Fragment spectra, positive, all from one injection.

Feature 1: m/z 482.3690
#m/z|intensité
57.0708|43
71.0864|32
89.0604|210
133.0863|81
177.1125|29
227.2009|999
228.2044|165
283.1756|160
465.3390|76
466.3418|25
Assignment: Likely CCCCCCCCCCCC(=O)OCCOCCOCCOCCOCCOCCO or a close isomer (C24H48O8, [M+NH4]+). Likely class: Fatty Acyls. RT 1414 s.
Ranked candidates for C24H48O8 [M+NH4]+: CCCCCCCCCCCC(=O)OCCOCCOCCOCCOCCOCCO: 75%; not listed: 25%
Annotated peaks: 283.1756: C12H27O7+; 227.2009: C14H27O2+; 133.0863: C6H13O3+; 89.0604: C4H9O2+; 57.0708: C4H9+

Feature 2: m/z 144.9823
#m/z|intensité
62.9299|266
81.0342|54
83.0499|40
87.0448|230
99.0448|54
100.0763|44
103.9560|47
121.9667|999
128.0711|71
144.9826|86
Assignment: Likely inorganic or metal-containing ion. RT 1416 s.

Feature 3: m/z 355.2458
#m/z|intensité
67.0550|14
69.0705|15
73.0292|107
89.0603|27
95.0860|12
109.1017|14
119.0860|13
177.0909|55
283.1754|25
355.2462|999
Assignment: [M+Na]+ of C18H36O5; a weak lead is 2-[2-(2-hydroxyethoxy)ethoxy]ethyl dodecanoate, CCCCCCCCCCCC(=O)OCCOCCOCCO or something close to it. Likely class: Fatty Acyls. This ion alone may not settle the call. RT 1416 s.
Annotated peaks: 355.2462: precursor; 119.0860: C9H11+; 109.1017: C8H13+; 95.0860: C7H11+; 73.0292: C3H5O2+; 69.0705: C5H9+; 67.0550: C5H7+

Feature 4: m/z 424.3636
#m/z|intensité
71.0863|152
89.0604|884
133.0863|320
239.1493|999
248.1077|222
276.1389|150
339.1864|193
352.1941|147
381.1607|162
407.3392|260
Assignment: [M+NH4]+ of C22H46O6; a weak lead is Laureth-5, CCCCCCCCCCCCOCCOCCOCCOCCOCCO or something close to it. Likely class: Organooxygen compounds. RT 1416 s.
Ranked candidates for C22H46O6 [M+NH4]+: Laureth-5, CCCCCCCCCCCCOCCOCCOCCOCCOCCO: 60%; not listed: 40%
Annotated peaks: 407.3392: C22H47O6+; 239.1493: C10H23O6+; 71.0863: C5H11+

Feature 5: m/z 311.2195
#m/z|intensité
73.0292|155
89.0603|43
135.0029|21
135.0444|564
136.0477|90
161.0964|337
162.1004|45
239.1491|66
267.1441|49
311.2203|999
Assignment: Ion C16H32NaO4+, likely [M+Na]+ of C16H32O4; structure open. RT 1418 s.

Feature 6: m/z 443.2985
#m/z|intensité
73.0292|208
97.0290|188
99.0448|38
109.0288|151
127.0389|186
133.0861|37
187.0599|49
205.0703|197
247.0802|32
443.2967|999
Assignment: By mass alone: 133.0861 C6H13O3+, 109.0288 C6H5O2+, 99.0448 C5H7O2+, 97.0290 C5H5O2+, 73.0292 C3H5O2+. RT 1418 s.

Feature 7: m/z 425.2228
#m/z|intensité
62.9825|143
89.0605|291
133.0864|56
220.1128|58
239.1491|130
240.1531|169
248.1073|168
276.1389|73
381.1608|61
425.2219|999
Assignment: By mass alone: 133.0864 C6H13O3+, 89.0605 C4H9O2+. RT 1418 s.

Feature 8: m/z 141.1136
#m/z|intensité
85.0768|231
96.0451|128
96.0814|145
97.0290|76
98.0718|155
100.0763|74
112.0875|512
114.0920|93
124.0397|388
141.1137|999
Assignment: Ion C6H13N4+, likely [M+H]+ of C6H12N4; structure open. RT 1418 s.

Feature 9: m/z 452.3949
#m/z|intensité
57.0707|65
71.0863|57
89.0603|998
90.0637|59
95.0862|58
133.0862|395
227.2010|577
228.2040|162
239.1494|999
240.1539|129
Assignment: Likely CCCCCCCCCCCCCCOCCOCCOCCOCCOCCO or a close isomer (C24H50O6, [M+NH4]+). Likely class: Organooxygen compounds. RT 1419 s.
Ranked candidates for C24H50O6 [M+NH4]+: CCCCCCCCCCCCCCOCCOCCOCCOCCOCCO: 72%; not listed: 28%
Annotated peaks: 239.1494: C10H23O6+; 227.2010: C14H27O2+; 95.0862: C7H11+; 71.0863: C5H11+; 57.0707: C4H9+

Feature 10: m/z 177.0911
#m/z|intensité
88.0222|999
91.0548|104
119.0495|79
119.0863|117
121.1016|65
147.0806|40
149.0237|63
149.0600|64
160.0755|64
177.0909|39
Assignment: Composition C11H13O2+; not identified further. Some main peaks are unassigned, so the spectrum may be mixed. RT 1419 s.

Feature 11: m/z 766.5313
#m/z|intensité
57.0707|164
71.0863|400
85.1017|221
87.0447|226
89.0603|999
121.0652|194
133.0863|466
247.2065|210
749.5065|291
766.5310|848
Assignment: [M+NH4]+ of C39H72O13; a weak lead is CCCCCCCCCc1ccc(OCCOCCOCCOCCOCCOCCOCCOCCOCCOCCOCCOCCO)cc1 or something close to it. RT 1419 s.
Ranked candidates for C39H72O13 [M+NH4]+: CCCCCCCCCc1ccc(OCCOCCOCCOCCOCCOCCOCCOCCOCCOCCOCCOCCO)cc1: 33%; CCCCCCC(C)(C)c1ccc(OCCOCCOCCOCCOCCOCCOCCOCCOCCOCCOCCOCCO)cc1: 4%; not listed: 63%
Annotated peaks: 766.5310: precursor; 749.5065: C39H73O13+; 247.2065: C17H27O+; 133.0863: C6H13O3+; 121.0652: C8H9O+; 89.0603: C4H9O2+; 87.0447: C4H7O2+; 85.1017: C6H13+; 71.0863: C5H11+; 57.0707: C4H9+

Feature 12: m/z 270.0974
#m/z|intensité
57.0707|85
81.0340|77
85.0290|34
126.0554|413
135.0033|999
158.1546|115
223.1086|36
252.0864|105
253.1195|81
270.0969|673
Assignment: Best ion formula, uncertain: C12H16NO6+. The call may need more than this one scan. RT 1419 s.

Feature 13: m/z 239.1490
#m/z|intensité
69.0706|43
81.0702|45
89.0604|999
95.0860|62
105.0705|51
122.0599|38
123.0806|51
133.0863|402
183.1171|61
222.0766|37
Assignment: [M+H]+ of C10H22O6, probably pentaethylene glycol, OCCOCCOCCOCCOCCO. RT 1419 s.
Ranked candidates for C10H22O6 [M+H]+: pentaethylene glycol, OCCOCCOCCOCCOCCO: 75%; not listed: 25%
Annotated peaks: 133.0863: C6H13O3+; 123.0806: C8H11O+; 105.0705: C8H9+; 95.0860: C7H11+; 89.0604: C4H9O2+; 81.0702: C6H9+; 69.0706: C5H9+

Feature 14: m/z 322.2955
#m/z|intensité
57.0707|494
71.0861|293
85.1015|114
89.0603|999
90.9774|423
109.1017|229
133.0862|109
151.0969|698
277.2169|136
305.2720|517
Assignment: [M+NH4]+ of C17H36O4; a weak lead is 2-[2-(2-undecoxyethoxy)ethoxy]ethanol, CCCCCCCCCCCOCCOCCOCCO or something close to it. Likely class: Organooxygen compounds. RT 1420 s.
Ranked candidates for C17H36O4 [M+NH4]+: 2-[2-(2-undecoxyethoxy)ethoxy]ethanol, CCCCCCCCCCCOCCOCCOCCO: 63%; 2-[2-[2-(8-methyldecoxy)ethoxy]ethoxy]ethanol, CCC(C)CCCCCCCOCCOCCOCCO: 3%; not listed: 34%
Annotated peaks: 151.0969: C6H15O4+; 109.1017: C8H13+; 85.1015: C6H13+; 71.0861: C5H11+; 57.0707: C4H9+

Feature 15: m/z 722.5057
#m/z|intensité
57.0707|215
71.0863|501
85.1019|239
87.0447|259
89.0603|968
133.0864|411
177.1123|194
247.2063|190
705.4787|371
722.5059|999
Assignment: [M+NH4]+ of C37H68O12; a weak lead is CCCCCCCCCc1ccc(OCCOCCOCCOCCOCCOCCOCCOCCOCCOCCOCCO)cc1 or something close to it. Likely class: Phenol ethers. RT 1421 s.
Ranked candidates for C37H68O12 [M+NH4]+: CCCCCCCCCc1ccc(OCCOCCOCCOCCOCCOCCOCCOCCOCCOCCOCCO)cc1: 37%; CCCCCCC(C)(C)c1ccc(OCCOCCOCCOCCOCCOCCOCCOCCOCCOCCOCCO)cc1: 11%; CCC(C)CCC(CC)c1ccc(OCCOCCOCCOCCOCCOCCOCCOCCOCCOCCOCCO)cc1: 6%; not listed: 46%
Annotated peaks: 722.5059: precursor; 247.2063: C17H27O+; 177.1123: C8H17O4+; 133.0864: C6H13O3+; 89.0603: C4H9O2+; 87.0447: C4H7O2+; 85.1019: C6H13+; 71.0863: C5H11+; 57.0707: C4H9+

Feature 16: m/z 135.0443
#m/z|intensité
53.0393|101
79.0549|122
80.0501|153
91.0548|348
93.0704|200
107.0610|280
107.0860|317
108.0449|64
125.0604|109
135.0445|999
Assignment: Composition C8H7O2+; not identified further. May be an in-source fragment. RT 1421 s.

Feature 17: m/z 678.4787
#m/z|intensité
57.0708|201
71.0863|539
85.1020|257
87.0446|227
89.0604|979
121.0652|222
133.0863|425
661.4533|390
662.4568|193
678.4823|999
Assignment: [M+NH4]+ of C35H64O11; a weak lead is CC(C)CCCCCCc1ccc(OCCOCCOCCOCCOCCOCCOCCOCCOCCOCCO)cc1 or something close to it. Likely class: Phenol ethers. RT 1422 s.
Ranked candidates for C35H64O11 [M+NH4]+: CCCCCCCCCc1ccc(OCCOCCOCCOCCOCCOCCOCCOCCOCCOCCO)cc1: 29%; CCCCCCC(C)(C)c1ccc(OCCOCCOCCOCCOCCOCCOCCOCCOCCOCCO)cc1: 14%; CC(C)C(C)CC(C)(C)c1ccc(OCCOCCOCCOCCOCCOCCOCCOCCOCCOCCO)cc1: 6%; CC(C)CCCCCCc1ccc(OCCOCCOCCOCCOCCOCCOCCOCCOCCOCCO)cc1: 3%; not listed: 48%
Annotated peaks: 678.4823: precursor; 661.4533: C35H65O11+; 133.0863: C6H13O3+; 121.0652: C8H9O+; 89.0604: C4H9O2+; 87.0446: C4H7O2+; 85.1020: C6H13+; 71.0863: C5H11+; 57.0708: C4H9+

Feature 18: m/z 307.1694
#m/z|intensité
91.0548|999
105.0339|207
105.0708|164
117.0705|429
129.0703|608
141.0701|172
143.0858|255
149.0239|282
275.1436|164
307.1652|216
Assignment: Ion C21H23O2+, likely [M+H]+ of C21H22O2; structure open. RT 1423 s.
Annotated peaks: 275.1436: C20H19O+; 143.0858: C11H11+; 141.0701: C11H9+; 129.0703: C10H9+; 117.0705: C9H9+; 105.0708: C8H9+; 105.0339: C7H5O+; 91.0548: C7H7+

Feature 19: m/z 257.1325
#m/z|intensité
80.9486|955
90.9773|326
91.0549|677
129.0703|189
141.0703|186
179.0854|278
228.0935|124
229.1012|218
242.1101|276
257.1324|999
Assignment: Composition C20H17+; not identified further. RT 1424 s.
Annotated peaks: 257.1324: precursor; 242.1101: C19H14+•; 229.1012: C18H13+; 228.0935: C18H12+•; 179.0854: C14H11+; 141.0703: C11H9+; 129.0703: C10H9+; 91.0549: C7H7+

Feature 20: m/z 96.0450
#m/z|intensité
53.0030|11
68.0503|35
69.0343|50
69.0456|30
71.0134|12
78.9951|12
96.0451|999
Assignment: Neutral losses: HCN to 69.0343, CO to 68.0503. By mass alone: 69.0343 C4H5O+, 68.0503 C4H6N+. RT 1425 s.

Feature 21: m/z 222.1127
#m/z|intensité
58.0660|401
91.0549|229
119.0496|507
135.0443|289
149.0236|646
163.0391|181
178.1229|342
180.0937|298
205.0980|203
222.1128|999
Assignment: Ion C12H16NO3+, likely [M+H]+ of C12H15NO3; structure open. RT 1425 s.
Annotated peaks: 222.1128: precursor; 178.1229: C11H16NO+; 163.0391: C9H7O3+; 149.0236: C8H5O3+; 135.0443: C8H7O2+; 119.0496: C8H7O+; 91.0549: C7H7+; 58.0660: C3H8N+

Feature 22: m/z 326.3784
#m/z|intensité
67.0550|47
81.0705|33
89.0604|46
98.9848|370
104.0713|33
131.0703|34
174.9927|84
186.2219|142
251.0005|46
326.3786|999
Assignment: Best ion formula, uncertain: C22H48N+. A better scan would help confirm this. RT 1426 s.

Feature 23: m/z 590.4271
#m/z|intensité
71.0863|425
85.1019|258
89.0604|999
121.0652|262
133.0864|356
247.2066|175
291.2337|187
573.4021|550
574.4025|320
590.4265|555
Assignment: [M+NH4]+ of C31H56O9; a weak lead is CCCCCCCCCc1ccc(OCCOCCOCCOCCOCCOCCOCCOCCO)cc1 or something close to it. Likely class: Phenol ethers. RT 1426 s.
Ranked candidates for C31H56O9 [M+NH4]+: CCCCCCCCCc1ccc(OCCOCCOCCOCCOCCOCCOCCOCCO)cc1: 42%; CCCCCCC(C)(C)c1ccc(OCCOCCOCCOCCOCCOCCOCCOCCO)cc1: 7%; CCC(C)CCC(CC)c1ccc(OCCOCCOCCOCCOCCOCCOCCOCCO)cc1: 3%; not listed: 48%
Annotated peaks: 590.4265: precursor; 573.4021: C31H57O9+; 291.2337: C19H31O2+; 247.2066: C17H27O+; 121.0652: C8H9O+; 85.1019: C6H13+; 71.0863: C5H11+

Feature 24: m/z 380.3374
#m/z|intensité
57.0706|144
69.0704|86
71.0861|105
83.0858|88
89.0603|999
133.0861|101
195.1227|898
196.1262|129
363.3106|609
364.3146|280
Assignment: Likely 3,6,9,12-Tetraoxatetracosan-1-ol, CCCCCCCCCCCCOCCOCCOCCOCCO or a close isomer (C20H42O5, [M+NH4]+). Likely class: Organooxygen compounds. A better scan would help confirm this. RT 1426 s.
Ranked candidates for C20H42O5 [M+NH4]+: 3,6,9,12-Tetraoxatetracosan-1-ol, CCCCCCCCCCCCOCCOCCOCCOCCO: 76%; 2-[2-[2-[2-(3-methylundecoxy)ethoxy]ethoxy]ethoxy]ethanol, CCCCCCCCC(C)CCOCCOCCOCCOCCO: 5%; not listed: 19%
Annotated peaks: 195.1227: C8H19O5+; 83.0858: C6H11+; 71.0861: C5H11+; 69.0704: C5H9+; 57.0706: C4H9+

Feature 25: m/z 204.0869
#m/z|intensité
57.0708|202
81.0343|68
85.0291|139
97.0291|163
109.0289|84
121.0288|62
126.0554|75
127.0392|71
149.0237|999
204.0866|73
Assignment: Composition C8H14NO5+; not identified further. A better scan would help confirm this. Some main peaks are unassigned, so the spectrum may be mixed. RT 1427 s.

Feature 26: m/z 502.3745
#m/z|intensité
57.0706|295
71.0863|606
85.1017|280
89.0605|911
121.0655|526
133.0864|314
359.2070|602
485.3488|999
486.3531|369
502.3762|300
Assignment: [M+NH4]+ of C27H48O7; a weak lead is CCCCCCCCCc1ccc(OCCOCCOCCOCCOCCOCCO)cc1 or something close to it. Likely class: Benzene and substituted derivatives. RT 1427 s.
Ranked candidates for C27H48O7 [M+NH4]+: CCCCCCC(C)(C)c1ccc(OCCOCCOCCOCCOCCOCCO)cc1: 21%; CCCCCCCCCc1ccc(OCCOCCOCCOCCOCCOCCO)cc1: 14%; not listed: 65%
Annotated peaks: 502.3762: precursor; 485.3488: C27H49O7+; 359.2070: C18H31O7+; 121.0655: C8H9O+; 85.1017: C6H13+; 71.0863: C5H11+; 57.0706: C4H9+

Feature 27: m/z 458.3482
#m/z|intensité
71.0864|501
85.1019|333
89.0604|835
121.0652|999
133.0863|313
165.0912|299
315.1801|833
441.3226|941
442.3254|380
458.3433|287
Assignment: [M+NH4]+ of C25H44O6; a weak lead is CCCCCCC(C)(C)c1ccc(OCCOCCOCCOCCOCCO)cc1 or something close to it. Likely class: Benzene and substituted derivatives. RT 1428 s.
Ranked candidates for C25H44O6 [M+NH4]+: CCCCCCC(C)(C)c1ccc(OCCOCCOCCOCCOCCO)cc1: 40%; CCCCCCCCCc1ccc(OCCOCCOCCOCCOCCO)cc1: 12%; CCC(C)CCC(CC)c1ccc(OCCOCCOCCOCCOCCO)cc1: 3%; not listed: 45%
Annotated peaks: 441.3226: C25H45O6+; 165.0912: C10H13O2+; 121.0652: C8H9O+; 85.1019: C6H13+; 71.0864: C5H11+

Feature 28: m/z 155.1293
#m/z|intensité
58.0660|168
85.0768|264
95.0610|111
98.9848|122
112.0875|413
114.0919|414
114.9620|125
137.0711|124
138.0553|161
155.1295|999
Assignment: Ion C7H15N4+, likely [M+H]+ of C7H14N4; structure open. RT 1429 s.
Annotated peaks: 155.1295: precursor; 112.0875: C5H10N3+; 95.0610: C5H7N2+; 85.0768: C4H9N2+; 58.0660: C3H8N+

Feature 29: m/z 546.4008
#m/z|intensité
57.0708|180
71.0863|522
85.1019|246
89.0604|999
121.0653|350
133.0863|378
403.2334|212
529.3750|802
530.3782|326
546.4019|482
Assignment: Tentatively CCCCCCCCCc1ccc(OCCOCCOCCOCCOCCOCCOCCO)cc1 (C29H52O8, [M+NH4]+). Likely class: Phenol ethers. RT 1429 s.
Ranked candidates for C29H52O8 [M+NH4]+: CCCCCCCCCc1ccc(OCCOCCOCCOCCOCCOCCOCCO)cc1: 54%; CCCCCCC(C)(C)c1ccc(OCCOCCOCCOCCOCCOCCOCCO)cc1: 9%; CCC(C)CCC(CC)c1ccc(OCCOCCOCCOCCOCCOCCOCCO)cc1: 4%; not listed: 33%
Annotated peaks: 546.4019: precursor; 529.3750: C29H53O8+; 403.2334: C20H35O8+; 121.0653: C8H9O+; 85.1019: C6H13+; 71.0863: C5H11+; 57.0708: C4H9+

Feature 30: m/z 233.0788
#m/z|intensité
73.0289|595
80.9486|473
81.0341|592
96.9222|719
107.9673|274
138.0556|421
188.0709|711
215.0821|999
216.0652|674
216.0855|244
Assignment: By mass alone: 138.0556 C7H8NO2+, 81.0341 C5H5O+, 73.0289 C3H5O2+. RT 1429 s.

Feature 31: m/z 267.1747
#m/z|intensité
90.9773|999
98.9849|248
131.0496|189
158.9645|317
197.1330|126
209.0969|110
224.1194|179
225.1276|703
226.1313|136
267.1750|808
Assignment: Best ion formula, uncertain: C19H23O+. The call may need more than this one scan. RT 1429 s.

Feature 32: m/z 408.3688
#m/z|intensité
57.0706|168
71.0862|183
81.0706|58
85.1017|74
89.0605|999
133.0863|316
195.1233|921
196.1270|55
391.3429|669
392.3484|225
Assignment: [M+NH4]+ of C22H46O5; a weak lead is 2-[2-[2-(2-tetradecoxyethoxy)ethoxy]ethoxy]ethanol, CCCCCCCCCCCCCCOCCOCCOCCOCCO or something close to it. Likely class: Organooxygen compounds. RT 1430 s.
Ranked candidates for C22H46O5 [M+NH4]+: 2-[2-[2-(2-tetradecoxyethoxy)ethoxy]ethoxy]ethanol, CCCCCCCCCCCCCCOCCOCCOCCOCCO: 68%; not listed: 32%
Annotated peaks: 391.3429: C22H47O5+; 195.1233: C8H19O5+; 85.1017: C6H13+; 81.0706: C6H9+; 71.0862: C5H11+; 57.0706: C4H9+

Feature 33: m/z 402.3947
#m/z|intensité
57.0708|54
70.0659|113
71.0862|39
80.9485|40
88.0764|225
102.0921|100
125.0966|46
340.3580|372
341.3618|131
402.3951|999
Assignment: [M+H]+ of C24H51NO3; a weak lead is 2-[2-(2-hydroxyethoxy)ethyl-octadecylamino]ethanol, CCCCCCCCCCCCCCCCCCN(CCO)CCOCCO or something close to it. Likely class: Organonitrogen compounds. RT 1430 s.
Ranked candidates for C24H51NO3 [M+H]+: 2-[2-(2-hydroxyethoxy)ethyl-octadecylamino]ethanol, CCCCCCCCCCCCCCCCCCN(CCO)CCOCCO: 61%; not listed: 39%
Annotated peaks: 402.3951: precursor; 340.3580: C22H46NO+; 125.0966: C8H13O+; 102.0921: C5H12NO+; 88.0764: C4H10NO+; 71.0862: C5H11+; 70.0659: C4H8N+; 57.0708: C4H9+

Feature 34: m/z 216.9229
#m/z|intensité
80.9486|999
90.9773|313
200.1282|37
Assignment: Likely salt cluster ion: C2H2O4ClNa4+. RT 1432 s.

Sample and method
Sample origin: Cyrtopodium glutiniferum
Instrument: Q Exactive Plus
Preparation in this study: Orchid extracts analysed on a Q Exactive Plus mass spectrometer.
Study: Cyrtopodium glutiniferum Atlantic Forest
